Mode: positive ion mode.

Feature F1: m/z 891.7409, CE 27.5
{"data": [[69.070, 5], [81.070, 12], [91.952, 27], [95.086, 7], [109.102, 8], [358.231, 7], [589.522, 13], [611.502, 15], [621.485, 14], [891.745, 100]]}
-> The ion is C56H100NaO6+. Estimated probability 0.98. Observed at 20.7 min.
Fragment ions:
69.070 C5H9+
81.070 C6H9+
95.086 C7H11+
109.102 C8H13+
621.485 C39H66NaO4+
891.745 C56H100NaO6+ precursor

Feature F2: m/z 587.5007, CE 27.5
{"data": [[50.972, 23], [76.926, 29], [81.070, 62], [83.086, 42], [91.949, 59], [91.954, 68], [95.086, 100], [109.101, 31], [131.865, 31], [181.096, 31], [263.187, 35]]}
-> Best ion formula, uncertain: C38H67O4+. Observed at 20.7 min.

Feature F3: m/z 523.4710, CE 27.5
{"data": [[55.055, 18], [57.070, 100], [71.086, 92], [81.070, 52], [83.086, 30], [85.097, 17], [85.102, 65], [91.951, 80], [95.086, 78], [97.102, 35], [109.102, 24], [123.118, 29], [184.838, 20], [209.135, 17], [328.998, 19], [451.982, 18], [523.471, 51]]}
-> Best ion formula, uncertain: C33H63O4+. Observed at 21.1 min.
Fragment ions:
55.055 C4H7+
57.070 C4H9+
71.086 C5H11+
81.070 C6H9+
83.086 C6H11+
85.102 C6H13+
95.086 C7H11+
97.102 C7H13+
109.102 C8H13+
123.118 C9H15+
523.471 C33H63O4+ precursor

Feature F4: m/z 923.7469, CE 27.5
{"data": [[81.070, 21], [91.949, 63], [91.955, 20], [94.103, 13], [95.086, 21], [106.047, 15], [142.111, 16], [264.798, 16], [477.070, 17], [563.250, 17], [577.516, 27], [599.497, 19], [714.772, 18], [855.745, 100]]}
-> Small ions: 95.086 C7H11+, 81.070 C6H9+. Observed at 21.1 min.

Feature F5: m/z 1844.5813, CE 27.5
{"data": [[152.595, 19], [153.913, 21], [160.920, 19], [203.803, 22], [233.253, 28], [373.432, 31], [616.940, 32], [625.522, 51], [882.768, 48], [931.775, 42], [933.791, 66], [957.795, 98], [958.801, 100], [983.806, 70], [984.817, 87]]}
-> The ion is C118H212NaO12+. This ion alone may not settle the call. Much of the strong signal is not assigned to this ion. Observed at 21.1 min.

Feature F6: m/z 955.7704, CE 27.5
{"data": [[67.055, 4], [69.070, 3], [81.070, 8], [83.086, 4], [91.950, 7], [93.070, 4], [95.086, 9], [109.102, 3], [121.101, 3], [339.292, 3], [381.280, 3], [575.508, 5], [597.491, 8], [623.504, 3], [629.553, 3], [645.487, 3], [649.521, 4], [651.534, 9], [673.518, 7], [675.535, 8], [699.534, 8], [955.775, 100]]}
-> Best ion formula, uncertain: C61H104NaO6+. Observed at 20.7 min.
Fragment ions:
67.055 C5H7+
69.070 C5H9+
81.070 C6H9+
83.086 C6H11+
93.070 C7H9+
95.086 C7H11+
109.102 C8H13+
121.101 C9H13+
339.292 C21H39O3+
575.508 C37H67O4+
699.534 C45H72NaO4+
955.775 C61H104NaO6+ precursor

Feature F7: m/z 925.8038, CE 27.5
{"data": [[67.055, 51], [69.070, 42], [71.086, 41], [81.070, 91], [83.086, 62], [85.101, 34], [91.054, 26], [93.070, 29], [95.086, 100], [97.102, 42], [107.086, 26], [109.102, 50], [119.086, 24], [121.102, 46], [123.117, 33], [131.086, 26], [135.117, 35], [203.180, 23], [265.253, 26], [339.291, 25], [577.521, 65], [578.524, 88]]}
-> Best ion formula, uncertain: C59H106NO6+. Observed at 20.9 min.

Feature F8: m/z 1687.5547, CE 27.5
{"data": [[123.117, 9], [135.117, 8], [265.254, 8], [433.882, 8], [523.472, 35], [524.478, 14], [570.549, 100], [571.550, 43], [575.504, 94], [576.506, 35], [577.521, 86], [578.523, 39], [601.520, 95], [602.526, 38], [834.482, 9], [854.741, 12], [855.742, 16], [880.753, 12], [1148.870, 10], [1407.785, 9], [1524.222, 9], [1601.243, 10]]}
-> Best ion formula, uncertain: C106H208NO12+. This ion alone may not settle the call. Much of the strong signal is not assigned to this ion. Observed at 20.8 min.

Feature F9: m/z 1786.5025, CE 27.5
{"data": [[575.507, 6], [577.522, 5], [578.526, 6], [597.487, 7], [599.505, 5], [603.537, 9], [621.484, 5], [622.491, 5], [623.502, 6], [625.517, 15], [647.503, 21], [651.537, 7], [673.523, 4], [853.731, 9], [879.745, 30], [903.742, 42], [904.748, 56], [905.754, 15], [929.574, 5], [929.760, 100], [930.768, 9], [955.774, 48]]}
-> Best ion formula, uncertain: C116H201O12+. This ion alone may not settle the call. Much of the strong signal is not assigned to this ion. Observed at 20.7 min.

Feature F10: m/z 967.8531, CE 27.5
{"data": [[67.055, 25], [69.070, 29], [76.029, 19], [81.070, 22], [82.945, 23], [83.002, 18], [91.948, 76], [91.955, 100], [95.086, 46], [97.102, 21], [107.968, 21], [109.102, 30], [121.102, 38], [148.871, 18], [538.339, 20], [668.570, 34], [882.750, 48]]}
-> Best ion formula, uncertain: C62H112NO6+. What was isolated is the M+1 isotope of that ion. Estimated probability 0.66. Observed at 21.1 min.

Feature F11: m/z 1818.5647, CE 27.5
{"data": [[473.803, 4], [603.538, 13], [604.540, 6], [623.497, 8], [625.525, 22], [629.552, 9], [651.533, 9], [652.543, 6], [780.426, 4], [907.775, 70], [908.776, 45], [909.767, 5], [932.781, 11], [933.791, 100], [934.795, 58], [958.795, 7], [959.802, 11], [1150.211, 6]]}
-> Best ion formula, uncertain: C118H209O12+. This ion alone may not settle the call. Much of the strong signal is not assigned to this ion. Observed at 21.1 min.

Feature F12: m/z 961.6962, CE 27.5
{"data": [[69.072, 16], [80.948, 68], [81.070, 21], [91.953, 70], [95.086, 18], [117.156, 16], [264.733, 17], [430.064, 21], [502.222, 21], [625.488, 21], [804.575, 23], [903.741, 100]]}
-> Small ions: 95.086 C7H11+, 81.070 C6H9+. Observed at 20.6 min.

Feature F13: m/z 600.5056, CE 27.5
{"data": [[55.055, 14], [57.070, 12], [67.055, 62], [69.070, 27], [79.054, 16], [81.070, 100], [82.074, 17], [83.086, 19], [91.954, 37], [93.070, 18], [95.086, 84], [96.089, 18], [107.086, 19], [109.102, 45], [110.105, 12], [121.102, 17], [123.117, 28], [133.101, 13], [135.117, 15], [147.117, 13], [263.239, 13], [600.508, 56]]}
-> Best ion formula, uncertain: C39H67O4+. What was isolated is the M+1 isotope of that ion. Estimated probability 0.62. Observed at 20.9 min.

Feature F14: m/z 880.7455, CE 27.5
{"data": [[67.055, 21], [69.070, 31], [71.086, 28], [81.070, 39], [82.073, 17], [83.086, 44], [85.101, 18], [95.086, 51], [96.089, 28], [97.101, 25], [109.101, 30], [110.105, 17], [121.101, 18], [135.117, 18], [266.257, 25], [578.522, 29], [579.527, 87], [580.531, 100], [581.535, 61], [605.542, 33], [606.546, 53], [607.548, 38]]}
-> Best ion formula, uncertain: C55H100NaO6+. What was isolated is the M+1 isotope of that ion. Estimated probability 0.86. The spectrum may be mixed. Observed at 21.1 min.

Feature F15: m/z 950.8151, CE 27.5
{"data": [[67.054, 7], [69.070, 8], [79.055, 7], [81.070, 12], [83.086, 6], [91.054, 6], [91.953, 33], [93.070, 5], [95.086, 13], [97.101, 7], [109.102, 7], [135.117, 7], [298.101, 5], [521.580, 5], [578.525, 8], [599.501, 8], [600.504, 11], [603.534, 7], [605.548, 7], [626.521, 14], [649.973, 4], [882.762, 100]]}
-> Best ion formula, uncertain: C61H108NO6+. Estimated probability 0.70. Observed at 21.1 min.
Fragment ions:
67.054 C5H7+
69.070 C5H9+
79.055 C6H7+
81.070 C6H9+
83.086 C6H11+
91.054 C7H7+
93.070 C7H9+
95.086 C7H11+
97.101 C7H13+
109.102 C8H13+
135.117 C10H15+
599.501 C39H67O4+
600.504 C38H66NO4+
603.534 C39H71O4+
605.548 C39H73O4+
626.521 C40H68NO4+
882.762 C56H100NO6+ (C5H8 lost)

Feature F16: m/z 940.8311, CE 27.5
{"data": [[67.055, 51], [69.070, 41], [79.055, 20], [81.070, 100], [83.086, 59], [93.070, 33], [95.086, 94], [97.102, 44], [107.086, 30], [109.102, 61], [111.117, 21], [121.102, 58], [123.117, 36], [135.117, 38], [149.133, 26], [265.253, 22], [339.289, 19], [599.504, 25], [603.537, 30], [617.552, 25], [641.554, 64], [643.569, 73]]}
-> Best ion formula, uncertain: C60H108NO6+. Observed at 21.0 min.

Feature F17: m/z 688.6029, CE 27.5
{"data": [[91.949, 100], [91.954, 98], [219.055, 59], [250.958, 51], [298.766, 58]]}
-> Reads as inorganic or metal-containing ion. Estimated probability 0.65. Observed at 21.0 min.

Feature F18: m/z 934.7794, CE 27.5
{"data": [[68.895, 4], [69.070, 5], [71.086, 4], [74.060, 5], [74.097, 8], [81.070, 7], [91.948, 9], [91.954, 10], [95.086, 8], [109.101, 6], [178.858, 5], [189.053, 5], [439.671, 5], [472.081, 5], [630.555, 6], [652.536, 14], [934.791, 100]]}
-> Best ion formula, uncertain: C58H105NNaO6+. This ion alone may not settle the call. Estimated probability 0.90. Observed at 21.0 min.
Fragment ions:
69.070 C5H9+
71.086 C5H11+
74.060 C3H8NO+
74.097 C4H12N+
81.070 C6H9+
95.086 C7H11+
109.101 C8H13+
189.053 C9H10NaO3+
652.536 C42H70NO4+
934.791 C58H105NNaO6+ precursor

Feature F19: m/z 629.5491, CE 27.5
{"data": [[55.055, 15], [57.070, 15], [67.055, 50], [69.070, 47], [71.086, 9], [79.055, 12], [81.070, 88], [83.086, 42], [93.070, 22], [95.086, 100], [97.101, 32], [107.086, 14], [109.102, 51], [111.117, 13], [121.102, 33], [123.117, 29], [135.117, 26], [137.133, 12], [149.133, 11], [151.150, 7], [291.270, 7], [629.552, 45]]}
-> Best ion formula, uncertain: C41H73O4+. Observed at 20.8 min.
Fragment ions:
55.055 C4H7+
57.070 C4H9+
67.055 C5H7+
69.070 C5H9+
71.086 C5H11+
79.055 C6H7+
81.070 C6H9+
83.086 C6H11+
93.070 C7H9+
95.086 C7H11+
97.101 C7H13+
107.086 C8H11+
109.102 C8H13+
111.117 C8H15+
121.102 C9H13+
123.117 C9H15+
135.117 C10H15+
137.133 C10H17+
149.133 C11H17+
151.150 C11H19+
291.270 C20H35O+
629.552 C41H73O4+ precursor

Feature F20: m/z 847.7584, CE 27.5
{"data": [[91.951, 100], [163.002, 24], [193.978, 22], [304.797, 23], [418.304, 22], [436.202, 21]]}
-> Best ion formula, uncertain: C53H100NO6+. What was isolated is the M+1 isotope of that ion. Observed at 21.0 min.

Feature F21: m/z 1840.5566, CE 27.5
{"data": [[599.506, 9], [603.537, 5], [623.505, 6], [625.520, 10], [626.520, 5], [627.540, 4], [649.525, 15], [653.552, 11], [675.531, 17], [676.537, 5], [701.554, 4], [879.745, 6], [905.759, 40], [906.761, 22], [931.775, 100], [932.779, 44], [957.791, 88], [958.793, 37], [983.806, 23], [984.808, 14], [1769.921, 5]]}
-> The ion is C118H208NaO12+. This ion alone may not settle the call. Much of the strong signal is not assigned to this ion. Observed at 20.9 min.

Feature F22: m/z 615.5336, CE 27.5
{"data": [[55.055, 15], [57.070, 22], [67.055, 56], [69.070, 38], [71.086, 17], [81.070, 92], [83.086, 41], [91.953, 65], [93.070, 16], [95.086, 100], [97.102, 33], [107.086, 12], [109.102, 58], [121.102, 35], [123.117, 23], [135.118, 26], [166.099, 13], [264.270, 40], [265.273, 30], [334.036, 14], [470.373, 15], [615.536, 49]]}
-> Best ion formula, uncertain: C40H71O4+. Observed at 21.0 min.
Fragment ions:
55.055 C4H7+
57.070 C4H9+
67.055 C5H7+
69.070 C5H9+
71.086 C5H11+
81.070 C6H9+
83.086 C6H11+
93.070 C7H9+
95.086 C7H11+
97.102 C7H13+
107.086 C8H11+
109.102 C8H13+
121.102 C9H13+
123.117 C9H15+
135.118 C10H15+
615.536 C40H71O4+ precursor

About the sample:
Source: Mus musculus
Acquired on: Thermo Q Exactive Orbitrap
Study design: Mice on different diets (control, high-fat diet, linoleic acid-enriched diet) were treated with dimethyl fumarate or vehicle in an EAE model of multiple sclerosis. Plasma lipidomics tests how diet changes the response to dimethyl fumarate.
This injection: material: blood plasma; treatment: vehicle; medium: high-fat diet; chromatography: Reversed phase; Thermo Acclaim C30 (150 x 2.1mm,3um)
Title: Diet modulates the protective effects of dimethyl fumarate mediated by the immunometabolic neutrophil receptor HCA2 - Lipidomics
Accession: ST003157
